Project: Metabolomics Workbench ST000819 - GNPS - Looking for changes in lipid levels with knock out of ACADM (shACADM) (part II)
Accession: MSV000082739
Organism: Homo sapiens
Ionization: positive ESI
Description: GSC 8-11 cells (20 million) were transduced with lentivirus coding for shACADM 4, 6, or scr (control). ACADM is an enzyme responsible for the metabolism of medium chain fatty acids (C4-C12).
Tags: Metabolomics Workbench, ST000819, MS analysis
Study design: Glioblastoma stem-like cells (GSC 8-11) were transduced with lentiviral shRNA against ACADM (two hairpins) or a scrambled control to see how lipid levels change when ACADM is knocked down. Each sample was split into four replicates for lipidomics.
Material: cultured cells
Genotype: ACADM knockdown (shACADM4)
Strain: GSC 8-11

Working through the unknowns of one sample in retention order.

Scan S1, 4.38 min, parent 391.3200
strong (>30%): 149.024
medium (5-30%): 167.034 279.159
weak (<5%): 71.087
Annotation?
Best ion formula, uncertain: C25H43O3+. This spectrum alone may not be enough to confirm it.

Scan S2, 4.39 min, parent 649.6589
strong (>30%): 312.326 [C20H42NO+] 338.342 [C22H44NO+] 649.659 [C42H85N2O2+ precursor]
medium (5-30%): 303.304 [C22H39+] 321.315 [C22H41O+]
What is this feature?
Best ion formula, uncertain: C42H85N2O2+.

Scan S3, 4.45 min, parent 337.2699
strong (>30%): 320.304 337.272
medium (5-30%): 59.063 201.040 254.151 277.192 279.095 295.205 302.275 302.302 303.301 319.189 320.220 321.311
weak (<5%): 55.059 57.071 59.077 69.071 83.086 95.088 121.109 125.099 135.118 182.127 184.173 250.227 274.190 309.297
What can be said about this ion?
Small ions: 135.118 C10H15+, 83.086 C6H11+.

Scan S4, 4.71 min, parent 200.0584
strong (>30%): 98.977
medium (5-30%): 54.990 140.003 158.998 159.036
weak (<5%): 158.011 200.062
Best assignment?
Likely calcium adduct ion: CaC7H14NO3+.

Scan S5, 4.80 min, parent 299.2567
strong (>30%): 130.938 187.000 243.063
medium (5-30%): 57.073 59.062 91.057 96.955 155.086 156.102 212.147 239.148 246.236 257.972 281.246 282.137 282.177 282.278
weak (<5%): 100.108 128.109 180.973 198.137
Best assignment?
Losses from the precursor: H2O to 281.246.

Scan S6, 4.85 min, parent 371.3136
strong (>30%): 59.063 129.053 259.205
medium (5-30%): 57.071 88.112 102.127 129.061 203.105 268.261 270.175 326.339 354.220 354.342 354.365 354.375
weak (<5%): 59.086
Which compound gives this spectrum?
Small ions: 102.127 C6H16N+, 88.112 C5H14N+, 57.071 C4H9+.

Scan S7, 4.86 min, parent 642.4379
strong (>30%): 625.409 [C38H57O7+] 642.436 [C38H60NO7+ precursor]
medium (5-30%): 105.070 [C8H9+] 385.295 [C22H41O5+] 505.351 [C30H49O6+]
weak (<5%): 519.327
Which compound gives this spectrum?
Best ion formula, uncertain: C38H60NO7+.
Ranked candidates for C38H56O7 [M+NH4]+: 0.10 CCCCCCCCCCCCCCCC(=O)OCC(O)C1OC(c2ccc(C)cc2)OC2COC(c3ccc(C)cc3)OC21 (in silico); 0.90 something else

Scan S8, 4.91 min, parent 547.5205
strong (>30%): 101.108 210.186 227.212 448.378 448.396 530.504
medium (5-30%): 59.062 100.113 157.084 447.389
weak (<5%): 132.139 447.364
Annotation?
Small ions: 101.108 C5H13N2+, 100.113 C6H14N+.

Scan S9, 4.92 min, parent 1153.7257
strong (>30%): 1135.713 [C57H103N2O20+] 1153.718 [C57H105N2O21+ precursor]
medium (5-30%): 520.506 538.513 682.558 [C40H76NO7+] 700.567 [C44H76O6+•] 844.618 [C46H86NO12+] 862.620 [C46H88NO13+]
weak (<5%): 264.268 [C18H34N+] 274.091 [C11H16NO7+] 292.104 [C11H18NO8+] 454.151 [C24H24NO8+] 502.501 [C34H64NO+] 844.575 1135.781
What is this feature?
Tentatively GM3 d18:1/16:0, CCCCCCCCCCCCCC=CC(O)C(COC1OC(CO)C(OC2OC(CO)C(O)C(OC3(C(=O)O)CC(O)C(NC(C)=O)C(C(O)C(O)CO)O3)C2O)C(O)C1O)NC(=O)CCCCCCCCCCCCCCC or a related isomer (C57H104N2O21, [M+H]+). Likely class: Sphingolipids.
Ranked candidates for C57H104N2O21 [M+H]+: 0.52 GM3 d18:1/16:0, CCCCCCCCCCCCCC=CC(O)C(COC1OC(CO)C(OC2OC(CO)C(O)C(OC3(C(=O)O)CC(O)C(NC(C)=O)C(C(O)C(O)CO)O3)C2O)C(O)C1O)NC(=O)CCCCCCCCCCCCCCC; 0.05 GM3 d20:1/14:0, CCCCCCCCCCCCCCCC=CC(O)C(COC1OC(CO)C(OC2OC(CO)C(O)C(OC3(C(=O)O)CC(O)C(NC(C)=O)C(C(O)C(O)CO)O3)C2O)C(O)C1O)NC(=O)CCCCCCCCCCCCC; 0.03 CCCCCCCCCCCCCC=CC(O)C(COC1OC(CO)C(O)C(OC2OC(CO)C(O)C(OC3(C(=O)O)CC(O)C(NC(C)=O)C(C(O)C(O)CO)O3)C2O)C1O)NC(=O)CCCCCCCCCCCCCCC; 0.40 something else

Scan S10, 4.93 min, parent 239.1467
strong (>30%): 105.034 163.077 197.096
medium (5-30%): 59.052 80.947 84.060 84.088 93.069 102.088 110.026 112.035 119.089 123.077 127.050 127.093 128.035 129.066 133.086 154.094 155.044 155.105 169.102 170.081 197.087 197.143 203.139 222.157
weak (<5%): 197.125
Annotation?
Small ions: 129.066 C5H9N2O2+, 93.069 C7H9+.

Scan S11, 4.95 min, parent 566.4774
strong (>30%): 88.112 [C5H14N+] 278.252 425.401 [C27H53O3+] 548.510
medium (5-30%): 102.132 530.516 548.542
weak (<5%): 216.197
Annotation?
Best ion formula, uncertain: C34H64NO5+.

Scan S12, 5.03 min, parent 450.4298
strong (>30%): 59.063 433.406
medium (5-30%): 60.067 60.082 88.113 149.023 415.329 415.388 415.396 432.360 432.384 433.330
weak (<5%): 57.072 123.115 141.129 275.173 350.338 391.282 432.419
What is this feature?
Best ion formula, uncertain: C29H56NO2+.

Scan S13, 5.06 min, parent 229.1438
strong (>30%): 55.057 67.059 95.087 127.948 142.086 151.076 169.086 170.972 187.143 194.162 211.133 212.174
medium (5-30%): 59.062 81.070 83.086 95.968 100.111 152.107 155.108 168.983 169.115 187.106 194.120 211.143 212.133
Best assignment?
Losses from the precursor: H2O to 211.133, C6H10O4 to 83.086. Small ions: 100.111 C6H14N+, 83.086 C6H11+, 81.070 C6H9+.

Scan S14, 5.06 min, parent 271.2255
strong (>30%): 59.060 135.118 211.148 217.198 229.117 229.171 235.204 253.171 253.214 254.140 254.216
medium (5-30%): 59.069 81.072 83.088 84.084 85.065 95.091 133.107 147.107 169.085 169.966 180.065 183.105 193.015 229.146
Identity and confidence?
Losses from the precursor: H2O to 253.214, 2 H2O to 235.204. Small ions: 85.065 C5H9O+, 59.060 C2H7N2+.

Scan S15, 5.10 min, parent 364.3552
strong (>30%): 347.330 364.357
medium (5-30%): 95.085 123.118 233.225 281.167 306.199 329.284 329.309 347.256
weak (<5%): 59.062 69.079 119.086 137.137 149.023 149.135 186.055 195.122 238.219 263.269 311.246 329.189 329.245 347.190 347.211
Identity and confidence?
Losses from the precursor: NH3 to 347.330. Small ions: 123.118 C9H15+.

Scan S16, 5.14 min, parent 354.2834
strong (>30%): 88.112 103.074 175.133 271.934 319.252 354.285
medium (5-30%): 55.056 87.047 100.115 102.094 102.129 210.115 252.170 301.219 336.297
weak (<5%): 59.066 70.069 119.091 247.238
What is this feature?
Small ions: 102.129 C6H16N+, 88.112 C5H14N+.

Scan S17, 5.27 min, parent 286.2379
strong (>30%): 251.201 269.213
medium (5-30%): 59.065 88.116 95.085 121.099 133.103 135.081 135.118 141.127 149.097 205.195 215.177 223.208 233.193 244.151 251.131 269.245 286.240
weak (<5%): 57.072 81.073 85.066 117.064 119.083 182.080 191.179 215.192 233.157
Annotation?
Losses from the precursor: H2O + NH3 to 251.201. Small ions: 95.085 C7H11+.

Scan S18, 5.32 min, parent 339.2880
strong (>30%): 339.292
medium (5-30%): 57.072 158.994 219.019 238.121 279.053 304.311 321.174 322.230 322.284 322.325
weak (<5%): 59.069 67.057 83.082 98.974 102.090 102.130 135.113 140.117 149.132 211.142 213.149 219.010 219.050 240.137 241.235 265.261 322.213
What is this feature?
Small ions: 149.132 C11H17+, 140.117 C7H14N3+.

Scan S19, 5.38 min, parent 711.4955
strong (>30%): 528.475 652.466 [C41H64O6+•]
medium (5-30%): 59.063
weak (<5%): 522.452 709.247
What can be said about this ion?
Best ion formula, uncertain: C42H67N2O7+. Another ion of the same compound would help confirm this.
